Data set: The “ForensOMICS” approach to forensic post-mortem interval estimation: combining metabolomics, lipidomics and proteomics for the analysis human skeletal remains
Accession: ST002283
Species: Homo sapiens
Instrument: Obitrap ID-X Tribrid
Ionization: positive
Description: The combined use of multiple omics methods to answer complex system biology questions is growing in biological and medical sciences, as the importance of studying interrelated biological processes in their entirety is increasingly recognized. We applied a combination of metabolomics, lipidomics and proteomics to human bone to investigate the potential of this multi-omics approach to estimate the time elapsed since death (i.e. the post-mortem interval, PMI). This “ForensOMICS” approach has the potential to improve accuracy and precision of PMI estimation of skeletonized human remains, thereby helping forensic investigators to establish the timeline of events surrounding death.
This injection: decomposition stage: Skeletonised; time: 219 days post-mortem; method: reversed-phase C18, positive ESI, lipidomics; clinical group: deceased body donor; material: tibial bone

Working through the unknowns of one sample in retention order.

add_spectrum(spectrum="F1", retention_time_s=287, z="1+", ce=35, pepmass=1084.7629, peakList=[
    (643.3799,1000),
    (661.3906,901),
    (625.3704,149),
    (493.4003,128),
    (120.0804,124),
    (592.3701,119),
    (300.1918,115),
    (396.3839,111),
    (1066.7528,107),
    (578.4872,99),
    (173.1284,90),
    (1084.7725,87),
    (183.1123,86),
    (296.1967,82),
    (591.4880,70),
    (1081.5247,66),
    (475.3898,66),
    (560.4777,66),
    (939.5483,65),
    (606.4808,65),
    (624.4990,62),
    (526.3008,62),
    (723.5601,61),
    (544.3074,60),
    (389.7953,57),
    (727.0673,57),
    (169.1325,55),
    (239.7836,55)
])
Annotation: Mass differences fit H2O to 1066.7528. Low-mass fragments fit 173.1284 C8H17N2O2+, 120.0804 C8H10N+.

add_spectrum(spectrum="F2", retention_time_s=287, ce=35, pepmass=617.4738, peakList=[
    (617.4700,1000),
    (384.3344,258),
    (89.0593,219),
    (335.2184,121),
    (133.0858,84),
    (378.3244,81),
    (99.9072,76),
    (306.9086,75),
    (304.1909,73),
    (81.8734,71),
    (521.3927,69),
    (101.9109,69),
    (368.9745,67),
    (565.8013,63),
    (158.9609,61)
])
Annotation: Likely formula C36H66O6 ([M+Na]+, ion C36H66NaO6+). Likely class: Fatty Acyls. A better scan would help confirm this. (p = 0.84) The spectrum may be mixed.
Annotated peaks: 617.4700 C36H66NaO6+ precursor; 335.2184 C18H32NaO4+

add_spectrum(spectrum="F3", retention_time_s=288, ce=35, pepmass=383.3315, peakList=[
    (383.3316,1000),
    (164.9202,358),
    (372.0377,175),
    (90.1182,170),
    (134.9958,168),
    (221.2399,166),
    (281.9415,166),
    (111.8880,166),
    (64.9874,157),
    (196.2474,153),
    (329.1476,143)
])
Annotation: Composition C27H43O+; not identified further. A better scan would help confirm this. Much of the strong signal is not assigned to this ion.

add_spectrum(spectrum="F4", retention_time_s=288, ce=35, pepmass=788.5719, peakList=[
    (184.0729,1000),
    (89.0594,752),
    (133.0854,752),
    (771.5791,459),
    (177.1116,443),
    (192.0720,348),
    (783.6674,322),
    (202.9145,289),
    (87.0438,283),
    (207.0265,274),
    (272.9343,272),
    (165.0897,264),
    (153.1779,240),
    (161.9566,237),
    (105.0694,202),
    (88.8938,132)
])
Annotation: Low-mass fragments fit 105.0694 C8H9+, 89.0594 C4H9O2+, 87.0438 C4H7O2+.

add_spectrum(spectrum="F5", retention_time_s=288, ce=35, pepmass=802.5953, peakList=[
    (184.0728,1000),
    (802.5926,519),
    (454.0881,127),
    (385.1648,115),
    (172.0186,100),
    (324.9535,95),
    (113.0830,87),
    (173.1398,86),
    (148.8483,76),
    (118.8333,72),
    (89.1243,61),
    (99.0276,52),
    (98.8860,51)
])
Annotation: Ion formula probably C44H85NO9P+. (p = 0.58).
Annotated peaks: 802.5926 C44H85NO9P+ precursor; 184.0728 C5H15NO4P+

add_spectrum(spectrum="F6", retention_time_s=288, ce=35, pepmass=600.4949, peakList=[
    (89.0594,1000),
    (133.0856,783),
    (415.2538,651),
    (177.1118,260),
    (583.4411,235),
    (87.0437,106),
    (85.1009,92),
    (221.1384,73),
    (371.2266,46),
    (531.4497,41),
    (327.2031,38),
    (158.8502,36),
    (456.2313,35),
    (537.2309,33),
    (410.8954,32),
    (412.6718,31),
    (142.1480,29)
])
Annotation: Tentatively the lipid Cer 36:3;O3 (C36H67NO4, [M+Na]+). (p = 0.54).
Annotated peaks: 87.0437 C4H7O2+; 85.1009 C6H13+

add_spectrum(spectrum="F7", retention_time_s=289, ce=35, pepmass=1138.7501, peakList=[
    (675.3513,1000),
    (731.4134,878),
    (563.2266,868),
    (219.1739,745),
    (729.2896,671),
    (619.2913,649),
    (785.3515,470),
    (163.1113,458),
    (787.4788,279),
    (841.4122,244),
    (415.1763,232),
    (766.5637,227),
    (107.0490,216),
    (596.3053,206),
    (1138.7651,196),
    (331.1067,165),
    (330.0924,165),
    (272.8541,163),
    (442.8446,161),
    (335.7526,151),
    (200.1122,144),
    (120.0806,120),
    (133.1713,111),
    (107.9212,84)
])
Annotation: Low-mass fragments fit 163.1113 C11H15O+, 120.0806 C8H10N+, 107.0490 C7H7O+.

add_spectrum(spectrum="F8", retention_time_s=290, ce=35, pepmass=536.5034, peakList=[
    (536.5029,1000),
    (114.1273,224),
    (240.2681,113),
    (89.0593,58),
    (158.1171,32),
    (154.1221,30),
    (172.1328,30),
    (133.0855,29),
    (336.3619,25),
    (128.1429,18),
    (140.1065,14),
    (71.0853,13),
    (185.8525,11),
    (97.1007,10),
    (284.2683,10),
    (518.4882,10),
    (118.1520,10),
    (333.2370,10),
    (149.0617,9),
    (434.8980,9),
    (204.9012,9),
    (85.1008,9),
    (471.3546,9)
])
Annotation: Ion formula probably C34H66NO3+. (p = 0.57).
Annotated peaks: 536.5029 C34H66NO3+ precursor; 336.3619 C23H46N+; 240.2681 C16H34N+; 172.1328 C9H18NO2+; 158.1171 C8H16NO2+; 154.1221 C9H16NO+; 140.1065 C8H14NO+; 128.1429 C8H18N+; 114.1273 C7H16N+; 97.1007 C7H13+; 85.1008 C6H13+; 71.0853 C5H11+

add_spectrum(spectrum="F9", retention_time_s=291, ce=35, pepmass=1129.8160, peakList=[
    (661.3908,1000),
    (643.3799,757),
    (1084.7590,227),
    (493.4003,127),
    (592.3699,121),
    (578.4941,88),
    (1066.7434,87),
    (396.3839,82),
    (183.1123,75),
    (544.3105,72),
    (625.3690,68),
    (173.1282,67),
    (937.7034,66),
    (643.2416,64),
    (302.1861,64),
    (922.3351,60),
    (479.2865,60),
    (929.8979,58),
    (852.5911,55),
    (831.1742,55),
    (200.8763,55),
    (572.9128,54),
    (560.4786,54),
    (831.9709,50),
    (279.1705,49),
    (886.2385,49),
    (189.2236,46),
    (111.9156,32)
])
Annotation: Mass differences fit C2H7N to 1084.7590. Low-mass fragments fit 173.1282 C8H17N2O2+.

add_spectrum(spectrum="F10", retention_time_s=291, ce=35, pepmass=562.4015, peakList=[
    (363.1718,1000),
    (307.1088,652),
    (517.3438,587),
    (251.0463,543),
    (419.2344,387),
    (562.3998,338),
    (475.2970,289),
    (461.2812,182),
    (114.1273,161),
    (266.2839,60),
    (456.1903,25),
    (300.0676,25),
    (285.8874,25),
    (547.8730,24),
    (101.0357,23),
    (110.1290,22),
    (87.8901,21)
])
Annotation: Mass differences fit C2H7N to 517.3438. Low-mass fragments fit 114.1273 C7H16N+.

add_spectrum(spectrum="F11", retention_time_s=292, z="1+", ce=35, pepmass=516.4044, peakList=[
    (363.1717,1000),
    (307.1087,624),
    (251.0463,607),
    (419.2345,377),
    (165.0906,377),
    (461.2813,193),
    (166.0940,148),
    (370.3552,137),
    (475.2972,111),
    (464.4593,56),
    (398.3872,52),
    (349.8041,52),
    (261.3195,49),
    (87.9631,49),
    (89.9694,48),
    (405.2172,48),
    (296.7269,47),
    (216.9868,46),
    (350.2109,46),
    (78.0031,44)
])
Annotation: Ion formula probably C32H54NO4+. A better scan would help confirm this. Much of the strong signal is not assigned to this ion. The spectrum may be mixed.

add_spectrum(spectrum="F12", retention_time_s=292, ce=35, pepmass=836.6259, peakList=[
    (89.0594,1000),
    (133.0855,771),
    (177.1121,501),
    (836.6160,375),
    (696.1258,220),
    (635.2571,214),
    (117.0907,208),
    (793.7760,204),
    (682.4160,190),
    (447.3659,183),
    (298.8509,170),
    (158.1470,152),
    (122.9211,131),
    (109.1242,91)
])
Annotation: Low-mass fragments fit 117.0907 C6H13O2+, 89.0594 C4H9O2+.

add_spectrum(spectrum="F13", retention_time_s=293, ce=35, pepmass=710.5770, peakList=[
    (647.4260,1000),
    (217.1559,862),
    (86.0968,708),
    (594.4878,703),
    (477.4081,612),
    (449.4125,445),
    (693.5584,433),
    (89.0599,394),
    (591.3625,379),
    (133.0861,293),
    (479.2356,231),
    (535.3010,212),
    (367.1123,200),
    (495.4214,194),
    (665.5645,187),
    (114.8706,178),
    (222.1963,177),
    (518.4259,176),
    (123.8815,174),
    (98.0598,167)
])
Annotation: Ion formula probably C38H80NO10+. Another ion of the same compound would help confirm this. The spectrum may be mixed.

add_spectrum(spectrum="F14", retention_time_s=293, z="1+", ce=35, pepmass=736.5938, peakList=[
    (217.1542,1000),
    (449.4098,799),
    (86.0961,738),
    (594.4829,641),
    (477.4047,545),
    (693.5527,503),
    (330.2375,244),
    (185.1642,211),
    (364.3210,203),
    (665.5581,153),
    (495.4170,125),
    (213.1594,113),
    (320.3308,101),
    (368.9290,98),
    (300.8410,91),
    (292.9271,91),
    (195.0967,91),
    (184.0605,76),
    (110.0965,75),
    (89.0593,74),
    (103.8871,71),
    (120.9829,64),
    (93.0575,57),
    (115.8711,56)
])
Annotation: Ion formula probably C39H83N3O7P+. Another ion of the same compound would help confirm this. (p = 0.74).
Annotated peaks: 693.5527 C37H78N2O7P+ (loss of C2H5N); 665.5581 C36H78N2O6P+ (loss of C3H5NO); 594.4829 C32H69NO6P+; 495.4170 C27H60O5P+; 477.4047 C27H58O4P+; 449.4098 C26H58O3P+; 364.3210 C23H42NO2+; 330.2375 C16H32N3O4+; 320.3308 C22H42N+; 217.1542 C10H21N2O3+; 213.1594 C11H21N2O2+; 185.1642 C10H21N2O+; 184.0605 C8H10NO4+; 110.0965 C7H12N+; 86.0961 C5H12N+

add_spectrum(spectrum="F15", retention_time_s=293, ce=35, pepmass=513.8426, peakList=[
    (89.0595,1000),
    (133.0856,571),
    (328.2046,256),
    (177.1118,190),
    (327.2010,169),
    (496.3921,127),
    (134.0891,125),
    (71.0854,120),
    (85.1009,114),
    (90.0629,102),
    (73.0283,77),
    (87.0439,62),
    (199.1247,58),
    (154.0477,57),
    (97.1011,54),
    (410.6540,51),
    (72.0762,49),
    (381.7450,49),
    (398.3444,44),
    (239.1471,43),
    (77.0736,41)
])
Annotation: Low-mass fragments fit 97.1011 C7H13+, 89.0595 C4H9O2+, 87.0439 C4H7O2+, 85.1009 C6H13+, 73.0283 C3H5O2+, 71.0854 C5H11+.
